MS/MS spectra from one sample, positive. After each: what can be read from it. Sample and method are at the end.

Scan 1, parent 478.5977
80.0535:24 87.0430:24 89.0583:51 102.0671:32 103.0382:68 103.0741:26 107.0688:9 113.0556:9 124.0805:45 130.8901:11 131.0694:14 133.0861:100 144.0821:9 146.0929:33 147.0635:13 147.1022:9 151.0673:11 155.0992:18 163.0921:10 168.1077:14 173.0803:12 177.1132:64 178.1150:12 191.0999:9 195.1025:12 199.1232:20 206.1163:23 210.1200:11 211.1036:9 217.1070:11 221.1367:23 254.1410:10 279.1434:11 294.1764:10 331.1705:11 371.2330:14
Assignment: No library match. Formula: undetermined. By mass alone: 147.1022 C7H15O3+, 103.0382 C4H7O3+, 87.0430 C4H7O2+. It comes off at 3.8 min.

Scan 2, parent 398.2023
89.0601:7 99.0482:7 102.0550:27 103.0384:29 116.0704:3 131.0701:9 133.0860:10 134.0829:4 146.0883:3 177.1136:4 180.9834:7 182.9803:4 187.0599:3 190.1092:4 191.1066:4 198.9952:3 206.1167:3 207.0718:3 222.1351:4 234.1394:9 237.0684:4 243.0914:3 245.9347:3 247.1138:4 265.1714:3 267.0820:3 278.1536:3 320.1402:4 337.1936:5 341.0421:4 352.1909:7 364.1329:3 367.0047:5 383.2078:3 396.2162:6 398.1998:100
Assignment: Ion formula probably C16H32NO10+. It comes off at 2.4 min.

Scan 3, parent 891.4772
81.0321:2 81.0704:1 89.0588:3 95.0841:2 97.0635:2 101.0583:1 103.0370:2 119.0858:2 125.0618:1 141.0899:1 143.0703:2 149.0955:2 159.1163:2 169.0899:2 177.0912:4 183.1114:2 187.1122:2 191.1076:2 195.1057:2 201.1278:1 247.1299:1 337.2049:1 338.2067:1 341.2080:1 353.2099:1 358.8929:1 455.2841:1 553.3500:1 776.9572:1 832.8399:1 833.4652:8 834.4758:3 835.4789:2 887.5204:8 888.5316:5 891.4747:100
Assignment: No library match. Formula: undetermined. By mass alone: 159.1163 C12H15+, 143.0703 C7H11O3+, 119.0858 C9H11+, 89.0588 C4H9O2+, 81.0704 C6H9+. Possible markers: 89.0588 (polyethylene glycol unit). It comes off at 3.3 min.

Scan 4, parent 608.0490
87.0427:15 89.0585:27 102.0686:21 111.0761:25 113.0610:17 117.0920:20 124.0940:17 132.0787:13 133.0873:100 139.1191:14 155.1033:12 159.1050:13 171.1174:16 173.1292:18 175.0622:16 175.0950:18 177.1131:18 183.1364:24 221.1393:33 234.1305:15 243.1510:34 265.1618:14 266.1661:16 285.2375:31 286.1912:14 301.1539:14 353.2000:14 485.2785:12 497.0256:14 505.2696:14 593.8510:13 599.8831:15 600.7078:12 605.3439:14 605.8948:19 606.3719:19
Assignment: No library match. Formula: undetermined. By mass alone: 171.1174 C13H15+, 89.0585 C4H9O2+. Possible markers: 89.0585 (polyethylene glycol unit). It comes off at 4.5 min.

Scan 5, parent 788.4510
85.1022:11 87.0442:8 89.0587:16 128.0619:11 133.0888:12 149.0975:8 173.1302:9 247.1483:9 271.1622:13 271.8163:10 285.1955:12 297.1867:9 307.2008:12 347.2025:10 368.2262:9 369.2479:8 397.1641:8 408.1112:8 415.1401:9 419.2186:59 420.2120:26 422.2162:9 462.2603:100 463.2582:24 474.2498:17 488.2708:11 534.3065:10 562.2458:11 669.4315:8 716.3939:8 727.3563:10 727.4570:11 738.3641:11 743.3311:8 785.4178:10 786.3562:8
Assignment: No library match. Formula: undetermined. By mass alone: 89.0587 C4H9O2+, 87.0442 C4H7O2+. Possible markers: 89.0587 (polyethylene glycol unit). It comes off at 5.5 min.

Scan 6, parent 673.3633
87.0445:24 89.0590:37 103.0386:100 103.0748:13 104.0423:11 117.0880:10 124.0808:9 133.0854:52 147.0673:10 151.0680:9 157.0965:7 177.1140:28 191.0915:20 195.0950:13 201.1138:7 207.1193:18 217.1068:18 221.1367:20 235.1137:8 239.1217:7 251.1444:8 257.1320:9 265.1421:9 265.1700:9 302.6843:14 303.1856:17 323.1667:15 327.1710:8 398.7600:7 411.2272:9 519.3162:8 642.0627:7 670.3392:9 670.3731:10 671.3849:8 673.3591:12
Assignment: Ion formula probably C30H57O16+. Confidence 0.83. It comes off at 3.7 min.
Peak formulas, by exact mass: 87.0445: C4H7O2+; 89.0590: C4H9O2+; 103.0386: C4H7O3+; 103.0748: C5H11O2+; 191.0915: C8H15O5+; 217.1068: C10H17O5+; 221.1367: C10H21O5+; 257.1320: C20H17+; 265.1421: C15H21O4+; 519.3162: C26H47O10+ (loss of C4H10O6); 673.3591: precursor
Chance of each structure for C30H56O16 [M+H]+: C=C(C)C(=O)OCCOCCOCCOCCOCCOCCOCCOCCOCCOCCOCCOCCOCC(=O)O: 20%; CC(=O)OCCOCCOCCOCCOCCOCCOCCOCCOCCOCCOCCOC(=O)CCCCC(=O)O: 3%; none of these: 77%

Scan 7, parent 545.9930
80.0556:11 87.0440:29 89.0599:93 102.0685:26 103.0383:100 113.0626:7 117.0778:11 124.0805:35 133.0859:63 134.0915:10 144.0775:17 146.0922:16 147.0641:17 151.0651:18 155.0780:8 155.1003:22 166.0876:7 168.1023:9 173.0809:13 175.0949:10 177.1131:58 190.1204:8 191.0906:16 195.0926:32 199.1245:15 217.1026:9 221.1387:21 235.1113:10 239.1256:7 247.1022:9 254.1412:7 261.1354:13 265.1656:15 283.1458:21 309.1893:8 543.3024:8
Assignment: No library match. Formula: undetermined. By mass alone: 103.0383 C4H7O3+, 89.0599 C4H9O2+, 87.0440 C4H7O2+. Possible markers: 89.0599 (polyethylene glycol unit). It comes off at 3.9 min.

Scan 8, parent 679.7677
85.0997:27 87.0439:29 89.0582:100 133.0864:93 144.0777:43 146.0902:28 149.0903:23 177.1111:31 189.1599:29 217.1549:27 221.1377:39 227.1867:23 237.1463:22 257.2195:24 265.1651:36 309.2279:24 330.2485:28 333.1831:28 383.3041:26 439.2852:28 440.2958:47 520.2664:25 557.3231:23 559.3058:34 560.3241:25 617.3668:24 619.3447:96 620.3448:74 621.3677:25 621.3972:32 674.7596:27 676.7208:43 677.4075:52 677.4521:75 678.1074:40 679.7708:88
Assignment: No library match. Formula: undetermined. By mass alone: 87.0439 C4H7O2+. It comes off at 6.7 min.

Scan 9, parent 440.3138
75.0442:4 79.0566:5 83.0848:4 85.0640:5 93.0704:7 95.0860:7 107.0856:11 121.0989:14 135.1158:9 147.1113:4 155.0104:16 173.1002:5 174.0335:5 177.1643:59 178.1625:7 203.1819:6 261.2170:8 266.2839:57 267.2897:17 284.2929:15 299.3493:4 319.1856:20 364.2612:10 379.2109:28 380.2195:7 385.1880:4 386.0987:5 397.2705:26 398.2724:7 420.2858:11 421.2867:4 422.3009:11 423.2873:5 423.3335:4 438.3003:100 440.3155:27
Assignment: Ion formula probably C28H42NO3+. Another ion of the same compound would help confirm this. It comes off at 5.9 min.

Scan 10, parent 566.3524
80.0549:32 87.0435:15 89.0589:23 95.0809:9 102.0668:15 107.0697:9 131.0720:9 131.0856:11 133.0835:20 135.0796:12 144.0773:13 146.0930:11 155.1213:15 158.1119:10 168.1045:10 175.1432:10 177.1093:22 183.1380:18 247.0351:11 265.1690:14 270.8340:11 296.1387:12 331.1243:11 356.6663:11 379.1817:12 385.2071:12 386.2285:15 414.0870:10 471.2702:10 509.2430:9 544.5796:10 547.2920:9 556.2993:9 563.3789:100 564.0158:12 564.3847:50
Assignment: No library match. Formula: undetermined. By mass alone: 131.0856 C10H11+, 107.0697 C4H11O3+, 89.0589 C4H9O2+, 87.0435 C4H7O2+. Possible markers: 89.0589 (polyethylene glycol unit). It comes off at 4.6 min.

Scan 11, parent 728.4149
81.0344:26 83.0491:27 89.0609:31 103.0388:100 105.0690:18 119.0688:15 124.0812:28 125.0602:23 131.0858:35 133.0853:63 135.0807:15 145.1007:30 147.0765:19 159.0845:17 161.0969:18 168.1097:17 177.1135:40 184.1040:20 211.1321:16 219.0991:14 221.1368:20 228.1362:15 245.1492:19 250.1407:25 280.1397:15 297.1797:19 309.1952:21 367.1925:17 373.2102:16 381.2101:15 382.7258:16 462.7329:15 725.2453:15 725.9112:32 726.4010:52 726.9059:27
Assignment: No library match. Formula: undetermined. By mass alone: 145.1007 C11H13+, 135.0807 C9H11O+, 131.0858 C10H11+, 125.0602 C7H9O2+, 105.0690 C8H9+, 103.0388 C4H7O3+, 81.0344 C5H5O+. It comes off at 3.8 min.

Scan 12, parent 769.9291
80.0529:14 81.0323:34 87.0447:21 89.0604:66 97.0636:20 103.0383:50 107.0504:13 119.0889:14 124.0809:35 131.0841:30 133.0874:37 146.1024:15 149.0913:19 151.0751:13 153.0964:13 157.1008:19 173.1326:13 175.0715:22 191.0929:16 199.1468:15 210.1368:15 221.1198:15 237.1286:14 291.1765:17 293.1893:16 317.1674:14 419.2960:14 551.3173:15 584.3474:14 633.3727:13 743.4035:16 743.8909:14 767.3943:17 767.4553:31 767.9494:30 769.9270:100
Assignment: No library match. Formula: undetermined. By mass alone: 173.1326 C13H17+, 157.1008 C12H13+, 149.0913 C5H13N2O3+, 103.0383 C4H7O3+, 89.0604 C4H9O2+, 87.0447 C4H7O2+. Possible markers: 89.0604 (polyethylene glycol unit). It comes off at 3.8 min.

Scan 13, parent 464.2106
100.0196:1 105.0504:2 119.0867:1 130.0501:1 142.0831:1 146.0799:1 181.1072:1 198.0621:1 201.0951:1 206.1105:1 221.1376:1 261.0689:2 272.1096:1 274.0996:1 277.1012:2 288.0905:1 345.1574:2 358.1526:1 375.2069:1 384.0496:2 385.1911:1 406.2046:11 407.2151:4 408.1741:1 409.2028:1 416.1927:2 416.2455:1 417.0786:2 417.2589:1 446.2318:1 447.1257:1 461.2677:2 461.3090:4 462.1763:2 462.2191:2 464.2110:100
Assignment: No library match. Formula: undetermined. By mass alone: 146.0799 C6H12NO3+, 130.0501 C5H8NO3+. It comes off at 2.6 min.

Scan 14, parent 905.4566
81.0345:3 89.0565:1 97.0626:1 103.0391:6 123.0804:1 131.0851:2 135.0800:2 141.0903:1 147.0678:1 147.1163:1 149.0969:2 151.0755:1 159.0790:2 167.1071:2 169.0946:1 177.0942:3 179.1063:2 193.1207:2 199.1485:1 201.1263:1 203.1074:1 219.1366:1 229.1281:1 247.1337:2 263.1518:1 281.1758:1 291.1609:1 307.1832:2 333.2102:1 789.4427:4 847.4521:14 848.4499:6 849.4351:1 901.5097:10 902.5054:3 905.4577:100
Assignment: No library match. Formula: undetermined. By mass alone: 167.1071 C10H15O2+, 147.1163 C11H15+, 131.0851 C10H11+, 103.0391 C4H7O3+. It comes off at 3.4 min.

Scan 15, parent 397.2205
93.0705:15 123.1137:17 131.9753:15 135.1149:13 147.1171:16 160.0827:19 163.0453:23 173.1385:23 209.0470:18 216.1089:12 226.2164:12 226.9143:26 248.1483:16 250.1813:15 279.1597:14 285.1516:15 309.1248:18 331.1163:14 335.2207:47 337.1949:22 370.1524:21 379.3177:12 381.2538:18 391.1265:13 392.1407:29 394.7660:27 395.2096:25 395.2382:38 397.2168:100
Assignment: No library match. Formula: undetermined. By mass alone: 173.1385 C7H17N4O+, 147.1171 C11H15+, 93.0705 C7H9+. It comes off at 4.8 min.

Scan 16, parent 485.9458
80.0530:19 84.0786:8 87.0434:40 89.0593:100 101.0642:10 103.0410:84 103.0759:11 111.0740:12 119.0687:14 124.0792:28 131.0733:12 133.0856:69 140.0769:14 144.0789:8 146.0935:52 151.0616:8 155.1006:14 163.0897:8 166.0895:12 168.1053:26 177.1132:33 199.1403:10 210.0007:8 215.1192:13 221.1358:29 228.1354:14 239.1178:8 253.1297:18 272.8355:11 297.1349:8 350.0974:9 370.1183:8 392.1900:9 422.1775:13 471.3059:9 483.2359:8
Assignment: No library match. Formula: undetermined. By mass alone: 103.0759 C5H11O2+, 89.0593 C4H9O2+, 87.0434 C4H7O2+. Possible markers: 89.0593 (polyethylene glycol unit). It comes off at 3.8 min.

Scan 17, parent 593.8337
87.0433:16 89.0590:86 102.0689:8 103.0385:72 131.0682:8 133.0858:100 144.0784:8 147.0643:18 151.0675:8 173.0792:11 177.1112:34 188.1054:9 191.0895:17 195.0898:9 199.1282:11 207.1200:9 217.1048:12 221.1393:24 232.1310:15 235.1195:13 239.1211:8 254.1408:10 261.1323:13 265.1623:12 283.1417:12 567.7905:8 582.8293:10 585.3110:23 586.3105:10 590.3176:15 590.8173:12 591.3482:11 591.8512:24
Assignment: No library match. Formula: undetermined. By mass alone: 103.0385 C4H7O3+, 89.0590 C4H9O2+, 87.0433 C4H7O2+. Possible markers: 89.0590 (polyethylene glycol unit). It comes off at 3.6 min.

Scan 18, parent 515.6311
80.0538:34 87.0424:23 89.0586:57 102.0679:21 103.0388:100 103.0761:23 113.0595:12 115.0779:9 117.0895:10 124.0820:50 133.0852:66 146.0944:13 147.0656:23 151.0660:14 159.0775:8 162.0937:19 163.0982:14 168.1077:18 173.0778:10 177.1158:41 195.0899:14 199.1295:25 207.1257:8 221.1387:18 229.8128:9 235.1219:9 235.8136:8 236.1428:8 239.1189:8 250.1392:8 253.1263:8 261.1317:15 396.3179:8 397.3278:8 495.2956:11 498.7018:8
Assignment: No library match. Formula: undetermined. By mass alone: 103.0761 C5H11O2+, 103.0388 C4H7O3+, 89.0586 C4H9O2+. Possible markers: 89.0586 (polyethylene glycol unit). It comes off at 3.8 min.

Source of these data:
Sample origin: Homo sapiens
Acquired on: maXis
Study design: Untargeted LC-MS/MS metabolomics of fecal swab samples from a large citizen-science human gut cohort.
Clinical group: unhealthy (not otherwise specified)
Extract: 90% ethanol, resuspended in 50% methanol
Material: feces
Data set: AmericanGut3K dataset
